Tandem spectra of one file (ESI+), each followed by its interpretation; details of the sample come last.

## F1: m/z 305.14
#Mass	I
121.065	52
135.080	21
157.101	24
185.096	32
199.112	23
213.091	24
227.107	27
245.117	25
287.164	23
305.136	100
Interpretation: Low-mass fragments fit 135.080 C9H11O+, 121.065 C8H9O+. No confident formula. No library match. It comes off at 7.4 min.

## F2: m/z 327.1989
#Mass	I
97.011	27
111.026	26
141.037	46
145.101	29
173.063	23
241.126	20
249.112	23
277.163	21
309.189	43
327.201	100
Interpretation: No confident formula. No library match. It comes off at 5.3 min.

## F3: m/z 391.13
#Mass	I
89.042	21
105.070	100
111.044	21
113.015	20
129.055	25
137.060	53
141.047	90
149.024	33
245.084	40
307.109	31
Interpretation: Low-mass fragments fit 129.055 C6H9O3+, 111.044 C6H7O2+, 105.070 C8H9+. No confident formula. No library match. It comes off at 5.9 min.

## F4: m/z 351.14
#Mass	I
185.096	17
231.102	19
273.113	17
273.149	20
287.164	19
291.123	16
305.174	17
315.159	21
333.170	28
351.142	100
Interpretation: Likely calcium adduct ion: CaC18H28O2Cl+. It comes off at 7.0 min.

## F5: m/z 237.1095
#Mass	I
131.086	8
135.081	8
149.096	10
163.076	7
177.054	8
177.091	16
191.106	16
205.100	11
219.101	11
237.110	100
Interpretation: No confident formula. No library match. It comes off at 4.9 min.

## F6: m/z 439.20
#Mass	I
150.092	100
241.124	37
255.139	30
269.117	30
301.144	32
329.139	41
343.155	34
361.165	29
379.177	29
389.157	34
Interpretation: Low-mass fragments fit 150.092 C9H12NO+. No confident formula. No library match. It comes off at 7.6 min.

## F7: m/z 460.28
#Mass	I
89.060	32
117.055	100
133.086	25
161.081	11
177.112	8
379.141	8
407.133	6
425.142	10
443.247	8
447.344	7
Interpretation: Low-mass fragments fit 161.081 C7H13O4+, 133.086 C6H13O3+, 117.055 C5H9O3+, 89.060 C4H9O2+. Commonly read as 133.086 (polyethylene glycol unit), 89.060 (polyethylene glycol unit), though other structures fit. No confident formula. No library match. It comes off at 4.5 min.

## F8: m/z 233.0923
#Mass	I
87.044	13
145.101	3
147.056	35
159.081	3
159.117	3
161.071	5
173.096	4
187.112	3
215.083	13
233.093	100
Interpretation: Low-mass fragments fit 87.044 C4H7O2+. No confident formula. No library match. It comes off at 5.3 min.

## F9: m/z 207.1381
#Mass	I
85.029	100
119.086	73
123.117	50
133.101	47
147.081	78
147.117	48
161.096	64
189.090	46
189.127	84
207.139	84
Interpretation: Low-mass fragments fit 147.117 C11H15+, 133.101 C10H13+, 123.117 C9H15+, 119.086 C9H11+, 85.029 C4H5O2+. No confident formula. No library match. It comes off at 5.2 min.

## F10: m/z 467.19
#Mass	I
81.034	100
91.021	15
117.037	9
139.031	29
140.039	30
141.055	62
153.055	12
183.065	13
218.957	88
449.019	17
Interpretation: Low-mass fragments fit 153.055 C8H9O3+, 141.055 C7H9O3+, 81.034 C5H5O+. No confident formula. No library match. It comes off at 6.4 min.

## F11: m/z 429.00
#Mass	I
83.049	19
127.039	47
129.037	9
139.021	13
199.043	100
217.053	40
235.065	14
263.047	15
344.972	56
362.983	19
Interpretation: Low-mass fragments fit 127.039 C6H7O3+, 83.049 C5H7O+. No confident formula. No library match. It comes off at 5.6 min.

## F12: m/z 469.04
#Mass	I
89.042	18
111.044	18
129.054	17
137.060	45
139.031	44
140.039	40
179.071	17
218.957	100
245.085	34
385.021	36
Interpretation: Low-mass fragments fit 111.044 C6H7O2+. No confident formula. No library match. It comes off at 7.0 min.

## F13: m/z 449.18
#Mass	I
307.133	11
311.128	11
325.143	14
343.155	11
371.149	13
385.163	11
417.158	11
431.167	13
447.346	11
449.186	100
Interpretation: Likely metal adduct ion. It comes off at 6.2 min.

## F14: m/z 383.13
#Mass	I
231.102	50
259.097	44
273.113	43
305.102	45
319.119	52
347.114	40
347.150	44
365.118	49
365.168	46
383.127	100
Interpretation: Likely calcium adduct ion: CaC18H28O4Cl+. This scan alone may not settle the call. It comes off at 4.6 min.

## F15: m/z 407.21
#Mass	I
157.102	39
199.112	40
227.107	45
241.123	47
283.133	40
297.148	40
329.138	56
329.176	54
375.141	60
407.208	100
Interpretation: Likely calcium adduct ion: CaC18H38NO4Cl+. It comes off at 7.6 min.

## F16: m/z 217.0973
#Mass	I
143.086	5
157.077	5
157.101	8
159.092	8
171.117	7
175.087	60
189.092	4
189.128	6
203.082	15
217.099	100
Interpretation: Low-mass fragments fit 159.092 C10H11N2+, 143.086 C11H11+. No confident formula. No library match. It comes off at 7.5 min.

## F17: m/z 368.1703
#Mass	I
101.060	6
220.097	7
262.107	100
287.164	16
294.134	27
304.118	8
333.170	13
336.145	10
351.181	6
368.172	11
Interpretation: Low-mass fragments fit 101.060 C5H9O2+. No confident formula. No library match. It comes off at 7.0 min.

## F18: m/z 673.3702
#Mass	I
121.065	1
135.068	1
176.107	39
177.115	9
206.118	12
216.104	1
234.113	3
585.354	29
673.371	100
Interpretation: No confident formula. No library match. It comes off at 6.8 min.

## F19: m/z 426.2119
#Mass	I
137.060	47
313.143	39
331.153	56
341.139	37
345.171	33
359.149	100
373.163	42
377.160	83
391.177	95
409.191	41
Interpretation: No confident formula. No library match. It comes off at 7.2 min.

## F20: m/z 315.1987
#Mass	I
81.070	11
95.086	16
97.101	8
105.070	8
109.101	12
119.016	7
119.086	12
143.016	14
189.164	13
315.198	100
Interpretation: Low-mass fragments fit 109.101 C8H13+, 105.070 C8H9+, 97.101 C7H13+, 95.086 C7H11+, 81.070 C6H9+. No confident formula. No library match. It comes off at 6.1 min.

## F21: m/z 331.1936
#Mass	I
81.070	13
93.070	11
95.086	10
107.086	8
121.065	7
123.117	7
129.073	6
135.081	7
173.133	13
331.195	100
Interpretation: Low-mass fragments fit 173.133 C13H17+, 123.117 C9H15+, 121.065 C8H9O+, 107.086 C8H11+, 95.086 C7H11+, 93.070 C7H9+, 81.070 C6H9+. No confident formula. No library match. It comes off at 4.9 min.

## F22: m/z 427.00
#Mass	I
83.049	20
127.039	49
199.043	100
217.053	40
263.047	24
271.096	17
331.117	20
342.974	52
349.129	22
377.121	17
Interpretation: Low-mass fragments fit 127.039 C6H7O3+, 83.049 C5H7O+. No confident formula. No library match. It comes off at 5.6 min.

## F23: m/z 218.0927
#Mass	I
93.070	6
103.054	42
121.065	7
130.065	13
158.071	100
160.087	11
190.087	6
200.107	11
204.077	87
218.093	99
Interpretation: Low-mass fragments fit 160.087 C9H10N3+, 158.071 C9H8N3+, 130.065 C9H8N+, 121.065 C8H9O+, 103.054 C8H7+, 93.070 C7H9+. No confident formula. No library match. It comes off at 6.0 min.

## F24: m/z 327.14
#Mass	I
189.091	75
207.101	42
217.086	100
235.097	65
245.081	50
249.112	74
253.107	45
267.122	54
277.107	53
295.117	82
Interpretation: Likely calcium adduct ion: CaC16H28O2Cl+. It comes off at 6.2 min.

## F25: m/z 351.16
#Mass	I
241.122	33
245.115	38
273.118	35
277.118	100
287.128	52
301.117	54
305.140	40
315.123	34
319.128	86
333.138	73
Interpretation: Likely calcium adduct ion: CaC16H27N2O4+. It comes off at 4.6 min.

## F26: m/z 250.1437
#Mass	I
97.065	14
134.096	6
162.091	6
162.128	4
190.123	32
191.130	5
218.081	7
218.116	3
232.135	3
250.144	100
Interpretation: Low-mass fragments fit 162.128 C11H16N+, 134.096 C9H12N+, 97.065 C6H9O+. No confident formula. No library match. It comes off at 7.0 min.

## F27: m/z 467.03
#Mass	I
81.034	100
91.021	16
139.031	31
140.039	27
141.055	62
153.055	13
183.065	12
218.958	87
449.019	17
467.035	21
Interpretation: Low-mass fragments fit 153.055 C8H9O3+, 141.055 C7H9O3+, 81.034 C5H5O+. No confident formula. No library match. It comes off at 6.5 min.

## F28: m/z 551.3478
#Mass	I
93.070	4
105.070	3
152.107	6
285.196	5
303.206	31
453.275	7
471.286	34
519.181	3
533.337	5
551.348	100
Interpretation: Low-mass fragments fit 152.107 C9H14NO+, 105.070 C8H9+, 93.070 C7H9+. No confident formula. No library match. It comes off at 7.4 min.

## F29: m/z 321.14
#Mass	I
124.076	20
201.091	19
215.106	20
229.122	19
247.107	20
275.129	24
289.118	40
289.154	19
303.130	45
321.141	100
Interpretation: Low-mass fragments fit 124.076 C7H10NO+. No confident formula. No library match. It comes off at 4.7 min.

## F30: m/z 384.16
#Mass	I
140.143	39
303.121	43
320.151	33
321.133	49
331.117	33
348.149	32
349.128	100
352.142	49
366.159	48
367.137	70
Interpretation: Likely calcium adduct ion: CaC13H32N2O6S+. It comes off at 4.7 min.

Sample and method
Source given for the study: environmental samples
MS platform: Q Exactive
Latitude and longitude as deposited: 34.85 N, 121.45 W
Material: seawater dissolved organic matter
Method: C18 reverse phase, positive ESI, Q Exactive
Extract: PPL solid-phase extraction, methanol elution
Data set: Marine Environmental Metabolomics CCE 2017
